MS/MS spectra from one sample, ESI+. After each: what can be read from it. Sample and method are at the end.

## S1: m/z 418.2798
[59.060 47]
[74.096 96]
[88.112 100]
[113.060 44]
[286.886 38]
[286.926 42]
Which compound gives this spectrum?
Tentative composition C21H40NO7+. This scan alone may not settle the call. Estimated probability 0.88. The spectrum may be mixed. Elutes at 1776 s. Energy setting: 30.
Peaks:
  74.096 = C4H12N+
  88.112 = C5H14N+
  113.060 = C6H9O2+

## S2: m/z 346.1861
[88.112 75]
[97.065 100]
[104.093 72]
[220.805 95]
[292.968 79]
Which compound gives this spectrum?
Composition C16H28NO7+; not identified further. This scan alone may not settle the call. The spectrum may be mixed. Elutes at 1778 s. Energy setting: 30.

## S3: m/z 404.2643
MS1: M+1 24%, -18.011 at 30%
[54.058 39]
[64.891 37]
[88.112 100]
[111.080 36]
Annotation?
Tentative composition C20H38NO7+. This scan alone may not settle the call. Estimated probability 0.88. Elutes at 1777 s. Energy setting: 30.
Peaks:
  88.112 = C5H14N+
  111.080 = C7H11O+

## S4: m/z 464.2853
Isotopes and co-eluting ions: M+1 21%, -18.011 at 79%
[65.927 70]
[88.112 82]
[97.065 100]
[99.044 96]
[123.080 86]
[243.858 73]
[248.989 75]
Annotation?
Tentative composition C22H42NO9+. This ion alone may not settle the call. Estimated probability 0.57. Elutes at 1777 s. Energy setting: 30.
Peaks:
  88.112 = C5H14N+
  97.065 = C6H9O+
  99.044 = C5H7O2+
  123.080 = C8H11O+

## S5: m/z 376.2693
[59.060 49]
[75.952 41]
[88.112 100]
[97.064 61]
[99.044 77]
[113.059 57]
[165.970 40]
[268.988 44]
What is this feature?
Tentative composition C19H38NO6+. This scan alone may not settle the call. Estimated probability 0.88. The spectrum may be mixed. Elutes at 1778 s. Energy setting: 30.
Peaks:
  88.112 = C5H14N+
  97.064 = C6H9O+
  99.044 = C5H7O2+
  113.059 = C6H9O2+

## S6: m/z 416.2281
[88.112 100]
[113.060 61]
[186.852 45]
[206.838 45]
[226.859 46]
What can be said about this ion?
Tentative composition C20H34NO8+. This ion alone may not settle the call. Estimated probability 0.57. The spectrum may be mixed. Elutes at 1778 s. Energy setting: 30.
Peaks:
  88.112 = C5H14N+
  113.060 = C6H9O2+

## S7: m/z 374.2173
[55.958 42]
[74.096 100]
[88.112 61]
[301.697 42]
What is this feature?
Tentative composition C18H32NO7+. This scan alone may not settle the call. Estimated probability 0.71. The spectrum may be mixed. Elutes at 1777 s. Energy setting: 30.
Peaks:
  74.096 = C4H12N+
  88.112 = C5H14N+

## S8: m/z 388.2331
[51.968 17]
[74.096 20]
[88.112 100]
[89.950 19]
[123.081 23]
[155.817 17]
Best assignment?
Tentative composition C19H34NO7+. This scan alone may not settle the call. Estimated probability 0.86. The spectrum may be mixed. Elutes at 1777 s. Energy setting: 30.
Peaks:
  74.096 = C4H12N+
  88.112 = C5H14N+
  123.081 = C8H11O+

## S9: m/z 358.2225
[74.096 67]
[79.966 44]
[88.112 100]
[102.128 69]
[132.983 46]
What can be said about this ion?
Tentative composition C18H32NO6+. This scan alone may not settle the call. Estimated probability 0.83. The spectrum may be mixed. Elutes at 1777 s. Energy setting: 30.
Peaks:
  74.096 = C4H12N+
  88.112 = C5H14N+
  102.128 = C6H16N+

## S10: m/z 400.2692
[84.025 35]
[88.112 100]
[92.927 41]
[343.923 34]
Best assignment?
Tentative composition C21H38NO6+. Much of the strong signal is not assigned to this ion. The spectrum may be mixed. Elutes at 1776 s. Energy setting: 30.

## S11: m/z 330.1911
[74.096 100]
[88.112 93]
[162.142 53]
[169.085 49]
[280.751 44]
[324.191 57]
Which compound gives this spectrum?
Tentative composition C16H28NO6+. This scan alone may not settle the call. Estimated probability 0.88. The spectrum may be mixed. Elutes at 1777 s. Energy setting: 30.
Peaks:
  74.096 = C4H12N+
  88.112 = C5H14N+
  169.085 = C9H13O3+

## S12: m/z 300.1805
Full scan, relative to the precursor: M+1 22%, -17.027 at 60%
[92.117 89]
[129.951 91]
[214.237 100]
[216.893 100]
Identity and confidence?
Tentative composition C15H26NO5+. Much of the strong signal is not assigned to this ion. Elutes at 1776 s. Energy setting: 30.

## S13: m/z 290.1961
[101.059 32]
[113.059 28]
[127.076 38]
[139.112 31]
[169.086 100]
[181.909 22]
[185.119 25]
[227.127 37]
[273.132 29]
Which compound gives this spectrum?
Tentative composition C14H28NO5+. Estimated probability 0.84. The spectrum may be mixed. Elutes at 1776 s. Energy setting: 30.
Peaks:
  101.059 = C5H9O2+
  113.059 = C6H9O2+
  127.076 = C7H11O2+
  139.112 = C9H15O+
  185.119 = C13H15N+•
  227.127 = C12H19O4+

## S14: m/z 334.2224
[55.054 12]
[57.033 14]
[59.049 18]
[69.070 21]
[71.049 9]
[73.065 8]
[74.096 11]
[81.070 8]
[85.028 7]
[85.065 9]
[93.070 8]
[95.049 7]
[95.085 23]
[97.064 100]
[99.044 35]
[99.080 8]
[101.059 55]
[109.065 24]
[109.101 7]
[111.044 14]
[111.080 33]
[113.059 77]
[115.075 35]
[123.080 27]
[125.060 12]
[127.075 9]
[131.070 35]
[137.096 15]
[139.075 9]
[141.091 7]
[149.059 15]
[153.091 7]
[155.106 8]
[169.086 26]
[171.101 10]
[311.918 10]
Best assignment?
Ion C16H32NO6+, likely [M+NH4]+ of C16H28O6; structure open. Estimated probability 0.88. The spectrum may be mixed. Elutes at 1777 s. Energy setting: 30.
Peaks:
  55.054 = C4H7+
  57.033 = C3H5O+
  59.049 = C3H7O+
  69.070 = C5H9+
  71.049 = C4H7O+
  73.065 = C4H9O+
  81.070 = C6H9+
  85.028 = C4H5O2+
  85.065 = C5H9O+
  93.070 = C7H9+
  95.049 = C6H7O+
  95.085 = C7H11+
  97.064 = C6H9O+
  99.044 = C5H7O2+
  99.080 = C6H11O+
  101.059 = C5H9O2+
  109.065 = C7H9O+
  109.101 = C8H13+
  111.044 = C6H7O2+
  111.080 = C7H11O+
  113.059 = C6H9O2+
  115.075 = C6H11O2+
  123.080 = C8H11O+
  125.060 = C7H9O2+
  127.075 = C7H11O2+
  131.070 = C6H11O3+
  137.096 = C9H13O+
  139.075 = C8H11O2+
  141.091 = C8H13O2+
  149.059 = C9H9O2+
  153.091 = C9H13O2+
  155.106 = C9H15O2+
  169.086 = C9H13O3+
  171.101 = C9H15O3+

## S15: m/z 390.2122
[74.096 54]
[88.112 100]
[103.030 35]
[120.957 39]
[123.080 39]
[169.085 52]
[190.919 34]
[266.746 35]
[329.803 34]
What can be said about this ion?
Tentative composition C18H32NO8+. This scan alone may not settle the call. Estimated probability 0.83. The spectrum may be mixed. Elutes at 1776 s. Energy setting: 30.
Peaks:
  74.096 = C4H12N+
  88.112 = C5H14N+
  123.080 = C8H11O+
  169.085 = C9H13O3+

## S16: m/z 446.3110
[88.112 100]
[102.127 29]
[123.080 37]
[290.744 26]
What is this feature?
Tentative composition C23H44NO7+. This scan alone may not settle the call. Estimated probability 0.72. The spectrum may be mixed. Elutes at 1776 s. Energy setting: 30.
Peaks:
  88.112 = C5H14N+
  102.127 = C6H16N+
  123.080 = C8H11O+

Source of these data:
Source: Caenorhabditis elegans
MS platform: Thermo Orbitrap ID-X Tribrid
Run details: material: whole worms (day 1 adults); medium: NGM plates with OP50, 51 mM NaCl; genotype: wild type; time: day 1 adult; method: positive mode lipidomics, C18; sample source: C.Elegans tissue
Project: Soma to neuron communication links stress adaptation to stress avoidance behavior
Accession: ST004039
